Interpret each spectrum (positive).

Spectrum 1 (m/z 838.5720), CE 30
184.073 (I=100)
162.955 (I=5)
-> Tentative composition C45H86KNO8P+. The spectrum may be mixed. RT 890 s.
Annotated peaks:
162.955 C2H5KO4P+

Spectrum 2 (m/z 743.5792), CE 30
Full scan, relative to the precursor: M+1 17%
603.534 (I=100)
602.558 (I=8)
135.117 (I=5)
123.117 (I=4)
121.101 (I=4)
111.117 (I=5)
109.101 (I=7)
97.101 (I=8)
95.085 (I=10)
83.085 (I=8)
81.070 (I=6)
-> A weak lead: PE 37:1, C42H82NO8P, [M+H-H2O]+. The selected precursor is its M+1 isotope peak. RT 888 s.

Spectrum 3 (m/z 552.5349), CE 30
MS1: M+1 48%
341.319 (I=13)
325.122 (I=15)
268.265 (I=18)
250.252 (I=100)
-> A weak lead: Cer 35:1;O2, C35H69NO3, [M+H]+. RT 885 s.
Annotated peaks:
250.252 C17H32N+

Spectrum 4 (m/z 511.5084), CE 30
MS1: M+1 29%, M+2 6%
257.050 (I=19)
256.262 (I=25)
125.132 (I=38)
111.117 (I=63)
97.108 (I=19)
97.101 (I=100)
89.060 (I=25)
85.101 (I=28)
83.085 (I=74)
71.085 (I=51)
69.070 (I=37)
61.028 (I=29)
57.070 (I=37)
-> Tentative composition C33H67O3+. RT 890 s.
Annotated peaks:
125.132 C9H17+
111.117 C8H15+
97.101 C7H13+
85.101 C6H13+
83.085 C6H11+
71.085 C5H11+
69.070 C5H9+
61.028 C2H5O2+
57.070 C4H9+

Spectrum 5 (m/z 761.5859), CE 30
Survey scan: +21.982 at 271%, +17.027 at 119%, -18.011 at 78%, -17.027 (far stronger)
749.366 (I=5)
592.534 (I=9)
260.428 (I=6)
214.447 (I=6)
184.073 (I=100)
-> Tentatively PE-NMe2(20:1(11Z)/15:0), CCCCCCCCC=CCCCCCCCCCC(=O)OCC(COP(=O)(O)OCCN(C)C)OC(=O)CCCCCCCCCCCCCC or a related isomer (C42H82NO8P, [M+H]+). Class: Glycerophospholipids. The selected precursor is its M+1 isotope peak. RT 886 s.

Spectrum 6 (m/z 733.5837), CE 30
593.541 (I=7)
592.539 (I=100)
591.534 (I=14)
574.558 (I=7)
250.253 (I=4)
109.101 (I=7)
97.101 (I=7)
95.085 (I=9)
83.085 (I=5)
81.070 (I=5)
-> Tentative composition C40H82N2O7P+. The spectrum may be mixed. RT 885 s.

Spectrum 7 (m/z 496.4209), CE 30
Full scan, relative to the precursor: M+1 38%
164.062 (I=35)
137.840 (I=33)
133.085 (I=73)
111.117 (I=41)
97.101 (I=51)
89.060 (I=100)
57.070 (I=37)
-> C26H58NO7+; most likely C26H54O7 as [M+NH4]+. No structure assigned. A better scan would help confirm this. RT 889 s.
Ranked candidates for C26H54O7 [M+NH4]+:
3,6,9,12,15,18-Hexaoxadotriacontan-1-ol, CCCCCCCCCCCCCCOCCOCCOCCOCCOCCOCCO, p=0.28
CCCCCCCCCCCCC(C)OCCOCCOCCOCCOCCOCCO (in silico), p=0.05
none of these, p=0.67
Annotated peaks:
111.117 C8H15+
97.101 C7H13+
57.070 C4H9+

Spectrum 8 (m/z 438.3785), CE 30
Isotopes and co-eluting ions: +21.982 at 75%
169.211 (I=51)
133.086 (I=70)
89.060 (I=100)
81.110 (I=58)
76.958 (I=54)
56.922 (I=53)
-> Tentative composition C23H52NO6+. A better scan would help confirm this. Much of the strong signal is not assigned to this ion. RT 888 s.

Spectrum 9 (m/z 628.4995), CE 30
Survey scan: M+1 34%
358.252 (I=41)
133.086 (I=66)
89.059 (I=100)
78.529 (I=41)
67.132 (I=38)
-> Tentatively CCCCCCCCCCCCCCOCCOCCOCCOCCOCCOCCOCCOCCOCCO or a related isomer (C32H66O10, [M+NH4]+). RT 889 s.
Ranked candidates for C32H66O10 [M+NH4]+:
CCCCCCCCCCCCCCOCCOCCOCCOCCOCCOCCOCCOCCOCCO, p=0.37
CCCCCCCCOCCOCCOCCOCCOCCOCCOCCOCCOCCOCCCCCC, p=0.06
CCCCCCCOCCOCCOCCOCCOCCOCCOCCOCCOCCOCCCCCCC, p=0.05
none of these, p=0.52
Annotated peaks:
133.086 C6H13O3+
89.059 C4H9O2+

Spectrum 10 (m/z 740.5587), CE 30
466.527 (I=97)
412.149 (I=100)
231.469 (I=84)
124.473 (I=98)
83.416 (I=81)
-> Tentative composition C42H79NO7P+. A better scan would help confirm this. Much of the strong signal is not assigned to this ion. RT 885 s.

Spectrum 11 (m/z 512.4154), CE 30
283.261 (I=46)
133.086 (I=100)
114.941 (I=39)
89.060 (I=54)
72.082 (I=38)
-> Tentatively Dodecylheptaglycol, CCCCCCCCCCCCOCCOCCOCCOCCOCCOCCOCCO or a related isomer (C26H54O8, [M+NH4]+). RT 886 s.
Ranked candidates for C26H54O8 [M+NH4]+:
Dodecylheptaglycol, CCCCCCCCCCCCOCCOCCOCCOCCOCCOCCOCCO, p=0.40
CCCCCCOCCOCCOCCOCCOCCOCCOCCOCCCCCC, p=0.10
CCCCCCCOCCOCCOCCOCCOCCOCCOCCOCCCCC, p=0.08
none of these, p=0.42
Annotated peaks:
133.086 C6H13O3+
89.060 C4H9O2+

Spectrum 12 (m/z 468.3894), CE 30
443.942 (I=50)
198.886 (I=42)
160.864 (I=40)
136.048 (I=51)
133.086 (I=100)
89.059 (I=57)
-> Tentative composition C24H54NO7+. Much of the strong signal is not assigned to this ion. RT 887 s.

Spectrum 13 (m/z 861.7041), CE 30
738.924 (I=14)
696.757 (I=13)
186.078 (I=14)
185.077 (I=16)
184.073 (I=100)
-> C48H98N2O8P+; most likely C48H94NO8P as [M+NH4]+. No structure assigned. The spectrum may be mixed. RT 889 s.
Annotated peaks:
184.073 C5H15NO4P+

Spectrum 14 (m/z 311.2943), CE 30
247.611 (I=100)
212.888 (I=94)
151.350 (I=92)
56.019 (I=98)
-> Tentative composition C20H39O2+. May be an in-source fragment. Much of the strong signal is not assigned to this ion. The spectrum may be mixed. RT 886 s.

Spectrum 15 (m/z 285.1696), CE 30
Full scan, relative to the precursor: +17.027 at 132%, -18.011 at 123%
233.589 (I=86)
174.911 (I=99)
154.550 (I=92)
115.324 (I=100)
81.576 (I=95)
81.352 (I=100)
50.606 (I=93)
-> Tentative composition C15H25O5+. This ion alone may not settle the call. Much of the strong signal is not assigned to this ion. RT 887 s.

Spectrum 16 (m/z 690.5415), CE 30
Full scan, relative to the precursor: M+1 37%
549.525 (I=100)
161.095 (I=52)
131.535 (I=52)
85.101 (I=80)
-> The ion is C38H77NO7P+. A better scan would help confirm this. RT 885 s.

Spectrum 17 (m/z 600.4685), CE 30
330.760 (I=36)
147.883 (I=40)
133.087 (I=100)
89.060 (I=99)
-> Tentative composition C30H66NO10+. RT 889 s.

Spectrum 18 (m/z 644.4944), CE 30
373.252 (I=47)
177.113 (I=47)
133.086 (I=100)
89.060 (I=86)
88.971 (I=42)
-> Likely CCCCCCCCCCCCOCCOCCOCCOCCOCCOCCOCCOCCOCCOCCO or a close isomer (C32H66O11, [M+NH4]+). Class: Organooxygen compounds. RT 889 s.
Ranked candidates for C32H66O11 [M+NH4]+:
CCCCCCCCCCCCOCCOCCOCCOCCOCCOCCOCCOCCOCCOCCO, p=0.71
none of these, p=0.29
Annotated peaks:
133.086 C6H13O3+
89.060 C4H9O2+

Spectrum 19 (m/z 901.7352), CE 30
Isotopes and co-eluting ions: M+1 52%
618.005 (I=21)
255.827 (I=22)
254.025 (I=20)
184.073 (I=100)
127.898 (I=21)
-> Tentative composition C51H102N2O8P+. RT 890 s.
Annotated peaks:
184.073 C5H15NO4P+

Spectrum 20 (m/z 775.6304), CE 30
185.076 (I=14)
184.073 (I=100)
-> Probably SM 38:1;O3, C43H88N2O7P, as [M]+. The spectrum may be mixed. RT 887 s.
Annotated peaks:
184.073 C5H15NO4P+

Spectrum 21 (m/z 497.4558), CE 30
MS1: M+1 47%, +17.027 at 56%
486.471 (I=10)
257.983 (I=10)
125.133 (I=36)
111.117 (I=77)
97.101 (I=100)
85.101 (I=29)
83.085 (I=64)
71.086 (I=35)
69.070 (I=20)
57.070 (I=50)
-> Tentative composition C31H61O4+. A better scan would help confirm this. RT 888 s.
Annotated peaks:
125.133 C9H17+
111.117 C8H15+
97.101 C7H13+
85.101 C6H13+
83.085 C6H11+
71.086 C5H11+
69.070 C5H9+
57.070 C4H9+

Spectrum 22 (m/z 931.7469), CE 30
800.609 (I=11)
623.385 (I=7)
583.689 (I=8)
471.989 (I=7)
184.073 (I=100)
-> C52H104N2O9P+; most likely C52H100NO9P as [M+NH4]+. No structure assigned. Class: Glycerophospholipids. RT 886 s.
Annotated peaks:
184.073 C5H15NO4P+

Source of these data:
Species: Caenorhabditis elegans
Mass spectrometer: Thermo Orbitrap ID-X Tribrid
Material: whole worms (day 1 adults)
Medium: NGM plates with OP50, 51 mM NaCl
Method: positive mode lipidomics, C18
Time: day 1 adult
Genotype: wild type
Sample: sample source: C.Elegans tissue
Project: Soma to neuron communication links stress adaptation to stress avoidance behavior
